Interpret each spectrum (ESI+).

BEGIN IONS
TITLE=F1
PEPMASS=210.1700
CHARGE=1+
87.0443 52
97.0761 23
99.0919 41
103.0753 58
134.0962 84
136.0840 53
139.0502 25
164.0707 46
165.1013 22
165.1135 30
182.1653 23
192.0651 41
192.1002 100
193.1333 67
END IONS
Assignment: Small ions: 165.1135 C8H13N4+, 99.0919 C5H11N2+, 97.0761 C5H9N2+. Observed at 0.6 min.

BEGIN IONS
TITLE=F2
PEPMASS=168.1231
84.9598 24
85.9633 6
89.0598 100 C4H9O2+ (C2H9NO2 lost)
102.9703 5
107.0703 6 C4H11O3+ (C2H7NO lost)
112.1121 58
120.9808 4
122.0600 4
126.0548 7
133.0858 10 C6H13O3+ (H2O + NH3 lost)
150.0549 6
150.0914 5
151.0965 54 C6H15O4+ (NH3 lost)
END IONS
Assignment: Ion C6H18NO4+, likely [M+NH4]+ of C6H14O4; structure open. Likely class: Organooxygen compounds. A better scan would help confirm this. Estimated probability 0.92. Observed at 1.1 min.
Chance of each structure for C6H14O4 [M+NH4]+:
Triethylene glycol, OCCOCCOCCO 0.36
none of these 0.64

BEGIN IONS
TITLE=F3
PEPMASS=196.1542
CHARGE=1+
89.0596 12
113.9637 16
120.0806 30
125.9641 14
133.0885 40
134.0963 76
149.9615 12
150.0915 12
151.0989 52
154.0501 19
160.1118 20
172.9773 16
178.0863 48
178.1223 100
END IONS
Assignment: Ion formula probably C8H22NO4+. This ion alone may not settle the call. Observed at 1.2 min.

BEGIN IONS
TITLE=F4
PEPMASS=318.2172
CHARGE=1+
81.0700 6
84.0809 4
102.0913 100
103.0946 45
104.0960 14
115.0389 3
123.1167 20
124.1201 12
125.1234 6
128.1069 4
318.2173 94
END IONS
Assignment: Small ions: 123.1167 C9H15+, 102.0913 C5H12NO+, 81.0700 C6H9+. Observed at 1.7 min.

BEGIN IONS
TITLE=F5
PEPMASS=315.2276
81.0700 20 C6H9+
84.0808 13 C5H10N+
99.0440 10 C5H7O2+
101.0233 7 C4H5O3+
102.0913 100 C5H12NO+
113.0596 12 C6H9O2+
123.1167 50 C9H15+ (C7H16N2O4 lost)
145.0495 15 C6H9O4+ (C10H22N2 lost)
189.0757 14
193.1384 99
202.1072 38 C9H16NO4+ (C7H15N lost)
234.1775 8
246.1334 39
302.1956 22
END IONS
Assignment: Ion formula probably C16H31N2O4+. Estimated probability 0.61. Observed at 1.8 min.

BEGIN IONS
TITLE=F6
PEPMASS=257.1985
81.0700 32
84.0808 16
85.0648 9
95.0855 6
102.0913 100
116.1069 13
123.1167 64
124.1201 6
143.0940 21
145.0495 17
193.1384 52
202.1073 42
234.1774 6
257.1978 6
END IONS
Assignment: Small ions: 123.1167 C9H15+, 116.1069 C6H14NO+, 102.0913 C5H12NO+, 95.0855 C7H11+, 84.0808 C5H10N+, 81.0700 C6H9+. Observed at 2.0 min.

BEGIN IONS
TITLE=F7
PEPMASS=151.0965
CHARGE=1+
87.0039 4
89.0597 100 C4H9O2+ (piece *CCOCCO)
100.0243 5
107.0700 3
107.0856 9
128.0193 10
151.0981 4 C6H15O4+ precursor
END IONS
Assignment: [M+H]+ of C6H14O4, probably Triethylene glycol, OCCOCCOCCO. Likely class: Organooxygen compounds. Estimated probability 0.80. Observed at 2.4 min.
Chance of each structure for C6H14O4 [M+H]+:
Triethylene glycol, OCCOCCOCCO 0.80
none of these 0.20

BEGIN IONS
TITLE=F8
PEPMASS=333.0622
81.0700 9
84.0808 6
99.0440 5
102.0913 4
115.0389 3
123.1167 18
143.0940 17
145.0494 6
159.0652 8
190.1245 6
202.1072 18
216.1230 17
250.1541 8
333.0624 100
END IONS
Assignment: Composition C12H14N4NaO4S+; not identified further. This ion alone may not settle the call. Observed at 2.9 min.

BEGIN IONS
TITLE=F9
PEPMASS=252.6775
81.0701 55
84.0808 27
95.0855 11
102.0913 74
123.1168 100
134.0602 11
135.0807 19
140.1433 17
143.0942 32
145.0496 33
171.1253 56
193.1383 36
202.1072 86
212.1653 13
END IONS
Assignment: No annotation. Observed at 3.0 min.

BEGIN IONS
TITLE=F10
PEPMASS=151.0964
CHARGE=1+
87.0043 4
89.0598 100 C4H9O2+ (piece *CCOCCO)
91.0543 7
95.0856 3
100.0245 8
105.0034 4
105.0700 7
107.0855 58
109.0647 3
128.0192 19
133.0648 3
END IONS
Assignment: [M+H]+ of C6H14O4, probably Triethylene glycol, OCCOCCOCCO. Likely class: Organooxygen compounds. Estimated probability 0.78. Observed at 3.3 min.
Chance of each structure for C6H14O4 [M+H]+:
Triethylene glycol, OCCOCCOCCO 0.78
none of these 0.22

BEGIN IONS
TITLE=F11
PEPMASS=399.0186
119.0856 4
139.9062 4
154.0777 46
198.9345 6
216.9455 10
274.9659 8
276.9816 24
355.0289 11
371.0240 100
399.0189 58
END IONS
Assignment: Mass differences fit CO to 371.0240, CO2 to 355.0289. Tentative formulas, best first: C15H16BrN2O6+ (91% of fragment height). Observed at 4.6 min.

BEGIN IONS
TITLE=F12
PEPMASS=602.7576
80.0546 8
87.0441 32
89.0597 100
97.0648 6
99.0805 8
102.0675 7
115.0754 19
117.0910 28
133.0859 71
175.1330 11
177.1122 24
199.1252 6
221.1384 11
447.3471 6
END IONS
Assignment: Small ions: 133.0859 C6H13O3+, 117.0910 C6H13O2+, 115.0754 C6H11O2+, 99.0805 C6H11O+, 97.0648 C6H9O+, 89.0597 C4H9O2+, 87.0441 C4H7O2+. Observed at 5.5 min.

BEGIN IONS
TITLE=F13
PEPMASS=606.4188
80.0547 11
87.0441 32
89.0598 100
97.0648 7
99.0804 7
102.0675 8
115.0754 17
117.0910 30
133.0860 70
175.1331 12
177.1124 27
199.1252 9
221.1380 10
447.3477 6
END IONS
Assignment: Small ions: 133.0860 C6H13O3+, 117.0910 C6H13O2+, 115.0754 C6H11O2+, 99.0804 C6H11O+, 97.0648 C6H9O+, 89.0598 C4H9O2+, 87.0441 C4H7O2+. Tentative formulas, best first: C31H60NO10+ (86% of fragment height). Observed at 5.7 min.

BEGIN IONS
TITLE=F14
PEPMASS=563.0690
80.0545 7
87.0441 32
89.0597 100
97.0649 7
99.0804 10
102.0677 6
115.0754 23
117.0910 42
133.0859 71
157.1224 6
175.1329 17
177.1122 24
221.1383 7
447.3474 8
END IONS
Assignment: Small ions: 157.1224 C9H17O2+, 133.0859 C6H13O3+, 117.0910 C6H13O2+, 115.0754 C6H11O2+, 99.0804 C6H11O+, 97.0649 C6H9O+, 89.0597 C4H9O2+, 87.0441 C4H7O2+. Tentative formulas, best first: C16H25N2O16P2+ (93% of fragment height). Observed at 5.8 min.

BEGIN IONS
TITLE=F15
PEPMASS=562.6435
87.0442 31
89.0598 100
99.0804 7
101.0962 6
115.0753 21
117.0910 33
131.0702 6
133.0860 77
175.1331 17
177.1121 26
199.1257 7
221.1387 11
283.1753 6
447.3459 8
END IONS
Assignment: Small ions: 133.0860 C6H13O3+, 131.0702 C6H11O3+, 117.0910 C6H13O2+, 115.0753 C6H11O2+, 101.0962 C6H13O+, 99.0804 C6H11O+, 89.0598 C4H9O2+, 87.0442 C4H7O2+. Observed at 5.8 min.

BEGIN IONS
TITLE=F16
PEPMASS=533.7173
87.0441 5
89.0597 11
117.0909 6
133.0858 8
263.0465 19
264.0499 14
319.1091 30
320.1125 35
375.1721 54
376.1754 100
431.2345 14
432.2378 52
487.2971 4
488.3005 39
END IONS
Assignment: Small ions: 133.0858 C6H13O3+, 117.0909 C6H13O2+, 89.0597 C4H9O2+, 87.0441 C4H7O2+. Observed at 5.8 min.

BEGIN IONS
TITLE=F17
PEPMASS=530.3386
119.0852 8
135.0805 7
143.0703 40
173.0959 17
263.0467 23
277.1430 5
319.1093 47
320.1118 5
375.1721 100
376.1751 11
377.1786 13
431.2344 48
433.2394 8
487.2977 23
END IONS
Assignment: Tentative formulas, best first: C31H49NO4P+ (76% of fragment height). If right, neutral C31H48NO4P, [M+H]+. Under C31H49NO4P+: assigned ions: 487.2977 C29H44O4P+, 431.2344 C25H36O4P+, 375.1721 C21H28O4P+, 319.1093 C17H20O4P+, 263.0467 C13H12O4P+, 173.0959 C12H13O+, 135.0805 C9H11O+, 119.0852 C9H11+. Observed at 5.9 min.

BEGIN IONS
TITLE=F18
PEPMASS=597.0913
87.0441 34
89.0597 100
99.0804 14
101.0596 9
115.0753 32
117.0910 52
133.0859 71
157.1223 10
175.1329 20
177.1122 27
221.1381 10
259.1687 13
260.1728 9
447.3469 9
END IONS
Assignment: Small ions: 157.1223 C9H17O2+, 133.0859 C6H13O3+, 117.0910 C6H13O2+, 115.0753 C6H11O2+, 101.0596 C5H9O2+, 99.0804 C6H11O+, 89.0597 C4H9O2+, 87.0441 C4H7O2+. Tentative formulas, best first: C21H25O20+ (87% of fragment height); C19H26NaO20+ (87% of fragment height). Observed at 5.9 min.

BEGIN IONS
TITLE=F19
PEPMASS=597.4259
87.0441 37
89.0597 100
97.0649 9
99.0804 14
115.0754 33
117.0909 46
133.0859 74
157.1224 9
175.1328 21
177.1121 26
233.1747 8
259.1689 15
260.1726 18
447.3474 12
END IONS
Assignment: Small ions: 157.1224 C9H17O2+, 133.0859 C6H13O3+, 117.0909 C6H13O2+, 115.0754 C6H11O2+, 99.0804 C6H11O+, 97.0649 C6H9O+, 89.0597 C4H9O2+, 87.0441 C4H7O2+. Observed at 6.0 min.

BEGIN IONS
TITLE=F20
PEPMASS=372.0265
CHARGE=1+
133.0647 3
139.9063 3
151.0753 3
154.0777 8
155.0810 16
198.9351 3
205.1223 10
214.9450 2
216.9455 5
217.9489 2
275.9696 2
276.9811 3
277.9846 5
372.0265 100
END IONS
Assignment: Likely inorganic or metal-containing ion. Estimated probability 0.80. Observed at 6.2 min.

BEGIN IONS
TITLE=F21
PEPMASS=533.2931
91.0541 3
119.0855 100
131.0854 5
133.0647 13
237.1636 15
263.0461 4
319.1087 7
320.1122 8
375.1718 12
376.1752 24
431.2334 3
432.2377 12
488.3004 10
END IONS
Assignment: Small ions: 131.0854 C10H11+, 119.0855 C9H11+. Observed at 6.4 min.

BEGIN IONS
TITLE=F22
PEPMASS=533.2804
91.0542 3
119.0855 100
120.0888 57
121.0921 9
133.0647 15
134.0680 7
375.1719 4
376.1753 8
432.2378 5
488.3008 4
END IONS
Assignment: Small ions: 119.0855 C9H11+. Tentative formulas, best first: C30H42N2NaO3S+ (89% of fragment height). Observed at 6.4 min.

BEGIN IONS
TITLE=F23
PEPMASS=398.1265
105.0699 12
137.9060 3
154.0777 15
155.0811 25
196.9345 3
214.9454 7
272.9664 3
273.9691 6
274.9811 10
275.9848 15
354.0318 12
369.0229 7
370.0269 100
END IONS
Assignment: Small ions: 155.0811 C7H11N2O2+, 105.0699 C8H9+. Observed at 6.9 min.

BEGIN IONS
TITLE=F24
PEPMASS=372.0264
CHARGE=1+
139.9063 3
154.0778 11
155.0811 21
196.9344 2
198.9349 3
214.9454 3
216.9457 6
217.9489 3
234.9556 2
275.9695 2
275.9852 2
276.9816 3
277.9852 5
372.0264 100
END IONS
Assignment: Likely inorganic or metal-containing ion. Estimated probability 0.80. Observed at 9.7 min.

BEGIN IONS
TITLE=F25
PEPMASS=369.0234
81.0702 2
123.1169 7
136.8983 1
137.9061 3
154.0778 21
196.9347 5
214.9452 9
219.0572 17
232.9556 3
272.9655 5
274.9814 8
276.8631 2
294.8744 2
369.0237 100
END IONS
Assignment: Likely inorganic or metal-containing ion. A better scan would help confirm this. Estimated probability 0.78. Observed at 9.8 min.

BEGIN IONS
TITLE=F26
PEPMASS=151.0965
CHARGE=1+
77.9989 3
87.0042 22
89.0598 100 C4H9O2+ (piece *CCOCCO)
100.0244 15
105.0034 6
105.0699 4
107.0857 10
113.9637 16
118.0350 4
128.0194 31
131.9745 8
146.0298 4
END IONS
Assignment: [M+H]+ of C6H14O4, probably Triethylene glycol, OCCOCCOCCO. Likely class: Organooxygen compounds. Estimated probability 0.72. Observed at 10.0 min.
Chance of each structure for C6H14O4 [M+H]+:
Triethylene glycol, OCCOCCOCCO 0.72
none of these 0.28

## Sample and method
Organism or sample type: Homo sapiens
Instrument: Q Exactive
Clinical group: no disease reported
Extract: methanol-water (1:1)
Method: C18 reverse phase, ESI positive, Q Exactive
Material: tooth powder
Data set: phase2 1000 teeth
